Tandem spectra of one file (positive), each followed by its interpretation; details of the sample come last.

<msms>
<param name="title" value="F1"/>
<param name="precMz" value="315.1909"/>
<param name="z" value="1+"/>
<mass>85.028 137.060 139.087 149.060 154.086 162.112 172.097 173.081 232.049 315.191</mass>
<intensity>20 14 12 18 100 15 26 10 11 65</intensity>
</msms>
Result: Tentative composition C15H27N2O5+. This scan alone may not settle the call. Eluted at 0.8 min.
Assigned peaks: m/z 315.191 C15H27N2O5+ precursor; m/z 173.081 C8H13O4+ (loss of C7H14N2O); m/z 172.097 C8H14NO3+ (loss of C7H13NO2); m/z 162.112 C7H16NO3+ (loss of C8H11NO2); m/z 154.086 C8H12NO2+ (loss of C7H15NO3); m/z 149.060 C9H9O2+ (loss of C6H18N2O3); m/z 139.087 C7H11N2O+ (loss of C8H16O4); m/z 137.060 C8H9O2+ (loss of C7H18N2O3); m/z 85.028 C4H5O2+

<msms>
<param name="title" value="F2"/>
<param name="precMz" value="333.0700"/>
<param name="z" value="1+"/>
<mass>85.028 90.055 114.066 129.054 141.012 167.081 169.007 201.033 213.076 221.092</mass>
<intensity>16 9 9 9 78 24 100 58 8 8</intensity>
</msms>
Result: Fragments with one fitting formula: 167.081 C8H11N2O2+, 129.054 C6H9O3+, 114.066 C4H8N3O+, 90.055 C3H8NO2+, 85.028 C4H5O2+. Eluted at 0.8 min.

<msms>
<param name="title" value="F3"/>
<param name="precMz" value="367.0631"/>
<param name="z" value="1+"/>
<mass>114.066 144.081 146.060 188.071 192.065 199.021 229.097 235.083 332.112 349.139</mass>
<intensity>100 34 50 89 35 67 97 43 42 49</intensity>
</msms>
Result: Fragments with one fitting formula: 144.081 C10H10N+, 114.066 C4H8N3O+. Eluted at 0.8 min.

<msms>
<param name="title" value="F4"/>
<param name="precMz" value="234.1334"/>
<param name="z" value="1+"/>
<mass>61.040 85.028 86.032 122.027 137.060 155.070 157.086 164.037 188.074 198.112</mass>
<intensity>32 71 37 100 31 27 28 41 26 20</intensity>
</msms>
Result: Ion formula C10H20NO5+; adduct and structure open. This scan alone may not settle the call. Eluted at 0.8 min.
Assigned peaks: m/z 198.112 C10H16NO3+ (loss of 2 H2O); m/z 157.086 C8H13O3+ (loss of C2H7NO2); m/z 155.070 C8H11O3+ (loss of C2H9NO2); m/z 137.060 C8H9O2+ (loss of C2H11NO3); m/z 85.028 C4H5O2+ (loss of C6H15NO3)

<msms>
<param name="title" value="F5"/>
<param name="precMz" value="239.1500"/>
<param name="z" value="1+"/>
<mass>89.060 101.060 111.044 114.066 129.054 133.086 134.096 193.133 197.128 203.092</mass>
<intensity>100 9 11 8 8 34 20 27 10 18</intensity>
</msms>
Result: Tentative composition C10H23O6+. This scan alone may not settle the call. Eluted at 0.8 min.
Assigned peaks: m/z 133.086 C6H13O3+ (loss of C4H10O3); m/z 129.054 C6H9O3+ (loss of C4H14O3); m/z 111.044 C6H7O2+ (loss of C4H16O4); m/z 101.060 C5H9O2+ (loss of C5H14O4); m/z 89.060 C4H9O2+ (loss of C6H14O4)
Possible structures for C10H22O6 [M+H]+ (probability): pentaethylene glycol, OCCOCCOCCOCCOCCO (0.36); not listed (0.64)

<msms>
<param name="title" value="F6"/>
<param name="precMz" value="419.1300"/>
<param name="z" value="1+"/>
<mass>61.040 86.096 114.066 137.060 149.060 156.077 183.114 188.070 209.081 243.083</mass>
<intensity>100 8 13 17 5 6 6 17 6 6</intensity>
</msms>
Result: Fragments with one fitting formula: 156.077 C6H10N3O2+, 114.066 C4H8N3O+, 86.096 C5H12N+. Candidate ion formulas, none certain: C17H19N6O7+, score 0.19. Eluted at 0.8 min.

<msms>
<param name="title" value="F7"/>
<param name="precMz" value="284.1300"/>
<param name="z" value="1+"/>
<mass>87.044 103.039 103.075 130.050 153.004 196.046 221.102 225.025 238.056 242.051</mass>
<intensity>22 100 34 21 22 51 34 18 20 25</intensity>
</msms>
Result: Fragments with one fitting formula: 130.050 C5H8NO3+, 103.075 C5H11O2+, 103.039 C4H7O3+, 87.044 C4H7O2+. Eluted at 0.8 min.

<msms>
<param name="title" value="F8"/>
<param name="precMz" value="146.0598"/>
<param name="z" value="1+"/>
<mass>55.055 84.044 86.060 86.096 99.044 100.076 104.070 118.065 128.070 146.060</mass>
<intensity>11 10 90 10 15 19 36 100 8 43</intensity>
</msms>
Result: Ion formula C9H8NO+; adduct and structure open. Eluted at 0.8 min.

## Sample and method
Sample origin: Homo sapiens
MS platform: Q Exactive
Preparation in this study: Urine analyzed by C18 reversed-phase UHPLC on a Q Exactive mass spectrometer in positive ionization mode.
Clinical group: healthy
Method: C18 RP-UHPLC positive mode, Q Exactive
Material: urine
Dataset: SEED Grants - - Urine
Keywords: GNPS, Urine, SEED Grants, Metabolomics
